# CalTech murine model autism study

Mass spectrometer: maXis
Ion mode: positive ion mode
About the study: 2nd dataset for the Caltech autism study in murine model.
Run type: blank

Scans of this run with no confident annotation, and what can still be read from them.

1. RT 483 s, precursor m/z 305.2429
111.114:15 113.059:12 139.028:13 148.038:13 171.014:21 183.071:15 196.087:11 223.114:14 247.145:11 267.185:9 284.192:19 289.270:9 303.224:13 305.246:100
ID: Ion formula C18H34NaO2+; adduct and structure open. This ion alone may not settle the call. Much of the strong signal is not assigned to this ion.

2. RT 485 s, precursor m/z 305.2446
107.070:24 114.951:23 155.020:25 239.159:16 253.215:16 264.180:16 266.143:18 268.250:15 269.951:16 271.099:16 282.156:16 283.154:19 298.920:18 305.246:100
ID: Ion formula C18H34NaO2+; adduct and structure open. This ion alone may not settle the call. Much of the strong signal is not assigned to this ion.

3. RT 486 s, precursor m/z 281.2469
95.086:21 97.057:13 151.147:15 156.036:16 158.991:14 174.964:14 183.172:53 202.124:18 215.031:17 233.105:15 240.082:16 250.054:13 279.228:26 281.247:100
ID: Ion formula probably C18H33O2+. Much of the strong signal is not assigned to this ion.

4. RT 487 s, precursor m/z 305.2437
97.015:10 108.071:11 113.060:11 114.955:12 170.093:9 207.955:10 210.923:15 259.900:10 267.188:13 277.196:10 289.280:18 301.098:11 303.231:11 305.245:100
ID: Ion formula C18H34NaO2+; adduct and structure open. This ion alone may not settle the call.

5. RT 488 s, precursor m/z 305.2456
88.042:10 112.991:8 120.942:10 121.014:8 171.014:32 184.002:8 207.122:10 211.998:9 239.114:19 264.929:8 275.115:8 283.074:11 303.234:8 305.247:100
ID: Ion formula probably C18H34NaO2+. This ion alone may not settle the call.

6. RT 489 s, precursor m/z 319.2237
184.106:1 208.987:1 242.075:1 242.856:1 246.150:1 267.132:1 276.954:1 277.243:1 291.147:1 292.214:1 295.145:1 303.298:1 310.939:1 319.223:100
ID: Ion formula C18H32NaO3+; adduct and structure open. This ion alone may not settle the call.

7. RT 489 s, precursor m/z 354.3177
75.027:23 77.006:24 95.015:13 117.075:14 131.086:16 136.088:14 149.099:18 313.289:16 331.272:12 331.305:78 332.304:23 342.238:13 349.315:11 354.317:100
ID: Fragments with one fitting formula: 131.086 C10H11+.

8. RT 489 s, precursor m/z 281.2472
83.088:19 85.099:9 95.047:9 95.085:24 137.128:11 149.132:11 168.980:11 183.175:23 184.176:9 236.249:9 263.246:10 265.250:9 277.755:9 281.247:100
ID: Ion formula probably C18H33O2+.

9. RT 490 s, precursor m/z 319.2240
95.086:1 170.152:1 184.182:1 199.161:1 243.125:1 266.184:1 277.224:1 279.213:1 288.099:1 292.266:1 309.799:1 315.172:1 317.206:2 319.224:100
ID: Ion formula C18H32NaO3+; adduct and structure open. This ion alone may not settle the call.

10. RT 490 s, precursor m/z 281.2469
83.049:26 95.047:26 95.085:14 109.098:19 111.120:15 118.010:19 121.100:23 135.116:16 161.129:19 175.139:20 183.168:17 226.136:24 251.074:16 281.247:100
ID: Ion formula C18H33O2+; adduct and structure open. Much of the strong signal is not assigned to this ion.

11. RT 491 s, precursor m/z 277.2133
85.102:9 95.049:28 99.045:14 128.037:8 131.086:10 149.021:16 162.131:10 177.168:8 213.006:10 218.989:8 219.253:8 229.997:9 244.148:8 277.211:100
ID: Fragments with one fitting formula: 85.102 C6H13+.

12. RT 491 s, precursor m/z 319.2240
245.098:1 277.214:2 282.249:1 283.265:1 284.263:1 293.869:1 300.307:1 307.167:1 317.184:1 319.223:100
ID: Ion formula C18H32NaO3+; adduct and structure open. This ion alone may not settle the call.

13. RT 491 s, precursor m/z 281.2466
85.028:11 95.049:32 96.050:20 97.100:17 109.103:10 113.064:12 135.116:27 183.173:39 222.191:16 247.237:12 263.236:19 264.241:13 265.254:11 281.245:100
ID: Ion formula C18H33O2+; adduct and structure open.

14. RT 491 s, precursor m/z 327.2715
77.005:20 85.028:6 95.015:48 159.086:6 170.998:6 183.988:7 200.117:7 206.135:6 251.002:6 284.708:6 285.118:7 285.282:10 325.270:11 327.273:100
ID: Fragments with one fitting formula: 85.028 C4H5O2+.

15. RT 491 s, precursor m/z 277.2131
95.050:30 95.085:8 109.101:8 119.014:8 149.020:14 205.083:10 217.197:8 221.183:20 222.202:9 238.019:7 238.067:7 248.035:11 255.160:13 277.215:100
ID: Fragments with one fitting formula: 109.101 C8H13+, 95.085 C7H11+.

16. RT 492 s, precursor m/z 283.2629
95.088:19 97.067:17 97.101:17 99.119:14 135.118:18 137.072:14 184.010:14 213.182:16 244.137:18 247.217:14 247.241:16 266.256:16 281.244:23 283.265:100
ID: Ion formula C18H35O2+; adduct and structure open. Much of the strong signal is not assigned to this ion.

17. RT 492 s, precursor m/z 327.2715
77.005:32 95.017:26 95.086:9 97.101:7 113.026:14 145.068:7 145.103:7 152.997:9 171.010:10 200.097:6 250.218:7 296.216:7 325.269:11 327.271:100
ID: Fragments with one fitting formula: 97.101 C7H13+, 95.086 C7H11+.

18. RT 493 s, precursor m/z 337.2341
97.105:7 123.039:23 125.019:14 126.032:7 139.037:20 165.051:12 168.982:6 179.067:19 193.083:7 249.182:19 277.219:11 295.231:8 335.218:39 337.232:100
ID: Unassigned.

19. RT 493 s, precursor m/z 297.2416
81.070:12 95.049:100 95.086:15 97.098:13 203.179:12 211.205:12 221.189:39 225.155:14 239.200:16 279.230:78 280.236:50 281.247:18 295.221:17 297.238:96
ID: Mass differences fit H2O to 279.230. Fragments with one fitting formula: 95.086 C7H11+, 81.070 C6H9+.

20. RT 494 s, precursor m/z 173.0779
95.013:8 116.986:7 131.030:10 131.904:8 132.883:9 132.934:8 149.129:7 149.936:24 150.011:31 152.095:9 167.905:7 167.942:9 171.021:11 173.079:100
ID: Mass differences fit C3H6 to 131.030.

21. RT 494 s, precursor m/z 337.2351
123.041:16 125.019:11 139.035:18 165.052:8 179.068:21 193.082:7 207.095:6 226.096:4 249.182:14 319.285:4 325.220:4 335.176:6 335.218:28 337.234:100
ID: Not annotated.

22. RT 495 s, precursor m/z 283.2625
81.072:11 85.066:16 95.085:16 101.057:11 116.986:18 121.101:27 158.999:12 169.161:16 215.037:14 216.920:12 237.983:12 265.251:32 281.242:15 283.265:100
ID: Mass differences fit H2O to 265.251. Fragments with one fitting formula: 95.085 C7H11+.

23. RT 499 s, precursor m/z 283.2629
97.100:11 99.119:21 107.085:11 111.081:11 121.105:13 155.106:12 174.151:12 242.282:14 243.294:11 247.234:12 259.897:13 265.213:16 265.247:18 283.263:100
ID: Ion formula probably C18H35O2+.

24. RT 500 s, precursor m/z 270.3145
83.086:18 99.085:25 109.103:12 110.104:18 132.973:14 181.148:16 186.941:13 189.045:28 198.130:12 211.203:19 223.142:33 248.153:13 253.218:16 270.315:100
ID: Ion formula probably C18H40N+. Much of the strong signal is not assigned to this ion.

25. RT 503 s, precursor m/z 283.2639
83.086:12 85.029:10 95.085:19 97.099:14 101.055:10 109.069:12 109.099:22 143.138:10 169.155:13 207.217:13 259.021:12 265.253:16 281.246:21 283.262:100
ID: Ion formula probably C18H35O2+.

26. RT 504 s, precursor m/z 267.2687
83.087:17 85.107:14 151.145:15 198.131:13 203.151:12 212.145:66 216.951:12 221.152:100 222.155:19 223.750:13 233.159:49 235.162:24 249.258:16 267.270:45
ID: Ion formula probably C18H35O+. Much of the strong signal is not assigned to this ion.

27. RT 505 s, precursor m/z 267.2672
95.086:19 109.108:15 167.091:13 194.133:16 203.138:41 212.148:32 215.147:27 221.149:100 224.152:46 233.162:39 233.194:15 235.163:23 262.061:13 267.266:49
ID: Ion formula probably C18H35O+. This scan alone may not settle the call. Much of the strong signal is not assigned to this ion.

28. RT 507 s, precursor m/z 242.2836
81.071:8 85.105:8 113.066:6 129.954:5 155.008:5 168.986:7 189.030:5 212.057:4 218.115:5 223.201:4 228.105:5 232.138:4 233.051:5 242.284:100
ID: Ion formula probably C16H36N+.

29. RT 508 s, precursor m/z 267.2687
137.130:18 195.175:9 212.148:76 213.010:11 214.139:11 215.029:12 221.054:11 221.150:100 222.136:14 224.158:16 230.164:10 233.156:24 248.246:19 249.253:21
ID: Ion formula probably C18H35O+. This scan alone may not settle the call. Much of the strong signal is not assigned to this ion.
